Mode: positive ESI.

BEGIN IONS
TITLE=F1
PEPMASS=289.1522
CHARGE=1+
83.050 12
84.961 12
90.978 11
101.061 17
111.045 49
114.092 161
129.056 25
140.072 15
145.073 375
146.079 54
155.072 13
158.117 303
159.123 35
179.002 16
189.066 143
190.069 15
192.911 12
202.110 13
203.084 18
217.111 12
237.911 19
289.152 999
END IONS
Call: Best ion formula, uncertain: C14H22N2NaO3+. This ion alone may not settle the call. It comes off at 2.0 min.
Annotated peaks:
  289.152 = C14H22N2NaO3+ precursor
  158.117 = C8H16NO2+
  145.073 = C7H10N2Na+
  140.072 = C7H10NO2+
  129.056 = C6H9O3+
  114.092 = C6H12NO+
  111.045 = C6H7O2+
  101.061 = C5H9O2+

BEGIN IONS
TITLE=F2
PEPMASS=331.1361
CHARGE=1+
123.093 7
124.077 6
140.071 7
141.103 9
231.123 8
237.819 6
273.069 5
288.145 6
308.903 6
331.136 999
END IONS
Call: Composition C13H24NaO8+; not identified further. This ion alone may not settle the call. It comes off at 1.9 min.

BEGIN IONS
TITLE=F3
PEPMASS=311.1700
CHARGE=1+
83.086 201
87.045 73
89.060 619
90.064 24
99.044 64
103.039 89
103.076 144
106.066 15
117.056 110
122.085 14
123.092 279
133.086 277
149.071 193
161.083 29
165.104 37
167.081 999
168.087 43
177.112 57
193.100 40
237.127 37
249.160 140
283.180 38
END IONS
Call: Best ion formula, uncertain: C13H27O8+. Much of the strong signal is not assigned to this ion. It comes off at 2.1 min.

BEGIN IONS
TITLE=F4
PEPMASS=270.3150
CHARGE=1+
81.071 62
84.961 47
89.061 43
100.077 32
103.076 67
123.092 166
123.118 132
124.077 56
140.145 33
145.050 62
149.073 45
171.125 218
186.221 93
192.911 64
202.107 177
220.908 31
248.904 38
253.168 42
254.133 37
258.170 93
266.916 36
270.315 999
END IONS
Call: Best ion formula, uncertain: C18H40N+. This scan alone may not settle the call. It comes off at 2.0 min.

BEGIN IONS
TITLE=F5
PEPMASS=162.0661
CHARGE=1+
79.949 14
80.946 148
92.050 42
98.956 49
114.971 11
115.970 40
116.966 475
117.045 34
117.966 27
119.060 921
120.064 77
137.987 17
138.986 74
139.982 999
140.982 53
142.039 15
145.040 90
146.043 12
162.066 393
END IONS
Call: Likely formula C8H7N3O ([M+H]+, ion C8H8N3O+). Much of the strong signal is not assigned to this ion. It comes off at 1.9 min.

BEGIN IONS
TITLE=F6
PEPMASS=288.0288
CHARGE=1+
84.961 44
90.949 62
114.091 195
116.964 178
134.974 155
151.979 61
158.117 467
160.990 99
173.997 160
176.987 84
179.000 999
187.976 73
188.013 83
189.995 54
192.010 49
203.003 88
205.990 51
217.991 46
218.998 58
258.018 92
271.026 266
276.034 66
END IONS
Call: Likely iron adduct ion: FeC10H16O6+. It comes off at 1.9 min.

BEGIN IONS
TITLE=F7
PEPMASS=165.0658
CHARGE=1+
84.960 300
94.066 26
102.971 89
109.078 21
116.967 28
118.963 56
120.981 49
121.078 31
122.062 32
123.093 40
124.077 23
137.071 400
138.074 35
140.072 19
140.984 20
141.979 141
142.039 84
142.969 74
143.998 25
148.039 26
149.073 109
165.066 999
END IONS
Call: Best ion formula, uncertain: C8H9N2O2+. It comes off at 1.9 min.

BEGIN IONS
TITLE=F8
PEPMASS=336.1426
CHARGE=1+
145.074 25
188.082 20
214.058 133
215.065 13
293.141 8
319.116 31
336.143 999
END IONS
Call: Likely formula C16H19N5O2 ([M+Na]+, ion C16H19N5NaO2+). It comes off at 2.1 min.
Annotated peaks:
  336.143 = C16H19N5NaO2+ precursor
  319.116 = C16H16N4NaO2+ (loss of NH3)
  293.141 = C15H18N4NaO+ (loss of HNCO)
  214.058 = C9H9N3NaO2+

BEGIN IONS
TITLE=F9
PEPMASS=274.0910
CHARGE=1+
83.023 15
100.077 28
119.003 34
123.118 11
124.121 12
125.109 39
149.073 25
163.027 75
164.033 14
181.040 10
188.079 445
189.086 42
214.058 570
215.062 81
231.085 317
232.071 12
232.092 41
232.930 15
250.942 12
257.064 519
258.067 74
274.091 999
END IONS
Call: Best ion formula, uncertain: C10H13N5NaO3+. It comes off at 1.9 min.
Annotated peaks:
  274.091 = C10H13N5NaO3+ precursor
  257.064 = C10H10N4NaO3+ (loss of NH3)
  231.085 = C9H12N4NaO2+ (loss of HNCO)
  214.058 = C9H9N3NaO2+ (loss of CH4N2O)
  149.073 = C8H9N2O+
  125.109 = C7H13N2+
  100.077 = C5H10NO+

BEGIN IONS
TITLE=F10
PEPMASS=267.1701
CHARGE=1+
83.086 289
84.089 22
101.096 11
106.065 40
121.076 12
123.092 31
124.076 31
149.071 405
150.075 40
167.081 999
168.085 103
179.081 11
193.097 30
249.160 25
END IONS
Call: Best ion formula, uncertain: C14H23N2O3+. It comes off at 2.0 min.
Annotated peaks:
  167.081 = C8H11N2O2+
  149.071 = C8H9N2O+
  106.065 = C7H8N+
  83.086 = C6H11+

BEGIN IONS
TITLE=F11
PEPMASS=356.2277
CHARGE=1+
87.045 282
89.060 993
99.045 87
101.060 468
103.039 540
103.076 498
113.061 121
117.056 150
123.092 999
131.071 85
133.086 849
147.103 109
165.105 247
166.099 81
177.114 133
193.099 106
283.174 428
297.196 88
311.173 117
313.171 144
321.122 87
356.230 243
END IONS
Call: Small ions: 103.039 C4H7O3+, 89.060 C4H9O2+, 87.045 C4H7O2+. It comes off at 2.0 min.

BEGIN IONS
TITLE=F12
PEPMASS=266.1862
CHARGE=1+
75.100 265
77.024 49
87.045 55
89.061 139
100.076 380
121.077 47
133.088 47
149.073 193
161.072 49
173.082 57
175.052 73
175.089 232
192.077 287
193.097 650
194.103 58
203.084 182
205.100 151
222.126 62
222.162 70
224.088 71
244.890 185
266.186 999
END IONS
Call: Composition C14H24N3O2+; not identified further. This scan alone may not settle the call. It comes off at 1.9 min.

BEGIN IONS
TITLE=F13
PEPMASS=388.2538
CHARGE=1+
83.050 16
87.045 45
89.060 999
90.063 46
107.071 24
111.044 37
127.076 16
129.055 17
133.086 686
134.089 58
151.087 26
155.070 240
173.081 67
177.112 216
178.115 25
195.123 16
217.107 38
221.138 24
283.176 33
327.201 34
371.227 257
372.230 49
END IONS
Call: Tentatively Octaethylene glycol, OCCOCCOCCOCCOCCOCCOCCOCCO (C16H34O9, [M+NH4]+). Likely class: Organooxygen compounds. It comes off at 2.1 min.
Annotated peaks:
  371.227 = C16H35O9+ (loss of NH3)
  177.112 = C8H17O4+
  173.081 = C8H13O4+
  89.060 = C4H9O2+
  87.045 = C4H7O2+
Chance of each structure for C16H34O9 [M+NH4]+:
  Octaethylene glycol, OCCOCCOCCOCCOCCOCCOCCOCCO, p=0.54
  other, p=0.46

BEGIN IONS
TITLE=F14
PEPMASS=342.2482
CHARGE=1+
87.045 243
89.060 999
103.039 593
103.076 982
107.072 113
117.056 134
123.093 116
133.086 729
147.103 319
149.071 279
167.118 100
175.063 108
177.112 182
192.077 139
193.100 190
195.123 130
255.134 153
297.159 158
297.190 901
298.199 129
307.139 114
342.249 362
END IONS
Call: Likely formula C15H32O7 ([M+NH4]+, ion C15H36NO7+). This scan alone may not settle the call. It comes off at 2.1 min.
Annotated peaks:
  342.249 = C15H36NO7+ precursor
  297.190 = C13H29O7+ (loss of C2H7N)
  195.123 = C8H19O5+
  177.112 = C8H17O4+
  147.103 = C7H15O3+
  117.056 = C5H9O3+
  107.072 = C4H11O3+
  103.076 = C5H11O2+
  103.039 = C4H7O3+
  89.060 = C4H9O2+
  87.045 = C4H7O2+

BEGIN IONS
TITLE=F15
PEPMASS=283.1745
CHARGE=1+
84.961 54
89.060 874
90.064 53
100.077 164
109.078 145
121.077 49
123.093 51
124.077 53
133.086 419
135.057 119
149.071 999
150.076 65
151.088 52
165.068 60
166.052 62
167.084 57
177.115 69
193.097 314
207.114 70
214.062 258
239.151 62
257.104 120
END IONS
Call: Composition C12H27O7+; not identified further. Much of the strong signal is not assigned to this ion. It comes off at 2.0 min.

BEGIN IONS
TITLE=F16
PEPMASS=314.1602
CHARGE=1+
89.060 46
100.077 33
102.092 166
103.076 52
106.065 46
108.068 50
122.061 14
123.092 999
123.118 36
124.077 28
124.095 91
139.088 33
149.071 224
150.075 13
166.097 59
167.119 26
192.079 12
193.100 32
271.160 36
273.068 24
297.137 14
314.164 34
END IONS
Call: Best ion formula, uncertain: C16H20N5O2+. This scan alone may not settle the call. It comes off at 2.0 min.
Annotated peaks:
  314.164 = C16H20N5O2+ precursor
  166.097 = C8H12N3O+
  149.071 = C8H9N2O+
  123.092 = C7H11N2+
  106.065 = C7H8N+
  103.076 = C5H11O2+
  102.092 = C5H12NO+

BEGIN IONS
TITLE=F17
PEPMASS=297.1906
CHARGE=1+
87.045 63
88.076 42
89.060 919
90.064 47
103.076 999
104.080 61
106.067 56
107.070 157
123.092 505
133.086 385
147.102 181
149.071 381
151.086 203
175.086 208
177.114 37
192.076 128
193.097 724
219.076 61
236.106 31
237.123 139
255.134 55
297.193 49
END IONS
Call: Tentatively hexaethylene glycol monomethyl ether, COCCOCCOCCOCCOCCOCCO or a related isomer (C13H28O7, [M+H]+). It comes off at 2.0 min.
Annotated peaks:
  297.193 = C13H29O7+ precursor
  147.102 = C7H15O3+
  107.070 = C4H11O3+
  103.076 = C5H11O2+
  89.060 = C4H9O2+
  87.045 = C4H7O2+
Chance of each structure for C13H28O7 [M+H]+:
  hexaethylene glycol monomethyl ether, COCCOCCOCCOCCOCCOCCO, p=0.39
  other, p=0.61

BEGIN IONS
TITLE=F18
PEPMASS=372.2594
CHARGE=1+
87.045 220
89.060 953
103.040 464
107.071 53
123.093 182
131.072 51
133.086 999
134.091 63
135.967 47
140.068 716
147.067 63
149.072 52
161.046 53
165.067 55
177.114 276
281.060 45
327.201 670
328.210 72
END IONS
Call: Composition C16H38NO8+; not identified further. This scan alone may not settle the call. It comes off at 1.9 min.
Annotated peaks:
  327.201 = C14H31O8+ (loss of C2H7N)
  161.046 = C6H9O5+
  147.067 = C6H11O4+
  107.071 = C4H11O3+
  103.040 = C4H7O3+
  89.060 = C4H9O2+
  87.045 = C4H7O2+

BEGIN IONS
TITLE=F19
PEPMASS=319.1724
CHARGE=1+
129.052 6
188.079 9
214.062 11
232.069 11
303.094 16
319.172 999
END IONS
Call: Composition C13H28NaO7+; not identified further. This ion alone may not settle the call. It comes off at 2.1 min.

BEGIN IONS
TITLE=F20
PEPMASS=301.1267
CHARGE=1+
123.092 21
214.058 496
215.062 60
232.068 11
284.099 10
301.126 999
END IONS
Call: Composition C12H22NaO7+; not identified further. This ion alone may not settle the call. It comes off at 2.0 min.

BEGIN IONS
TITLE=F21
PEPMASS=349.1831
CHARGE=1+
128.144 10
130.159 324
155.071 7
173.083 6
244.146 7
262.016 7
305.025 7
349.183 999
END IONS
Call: Composition C14H30NaO8+; not identified further. This ion alone may not settle the call. It comes off at 1.9 min.

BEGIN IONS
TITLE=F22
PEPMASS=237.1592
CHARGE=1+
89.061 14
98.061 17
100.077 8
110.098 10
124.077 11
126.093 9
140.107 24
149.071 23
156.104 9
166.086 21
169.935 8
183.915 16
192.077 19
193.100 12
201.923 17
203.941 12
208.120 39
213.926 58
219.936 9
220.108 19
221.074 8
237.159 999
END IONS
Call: Small ions: 156.104 C8H14NO2+, 126.093 C7H12NO+, 110.098 C7H12N+, 98.061 C5H8NO+, 89.061 C4H9O2+. It comes off at 2.0 min.

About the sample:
Species: Homo sapiens
Instrument: Q Exactive
Study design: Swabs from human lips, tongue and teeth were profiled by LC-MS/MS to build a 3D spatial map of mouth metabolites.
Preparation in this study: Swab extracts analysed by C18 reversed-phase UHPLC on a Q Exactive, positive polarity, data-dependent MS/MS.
Method: C18 RP-UHPLC, Q Exactive, positive mode
Material: mouth swab
Dataset: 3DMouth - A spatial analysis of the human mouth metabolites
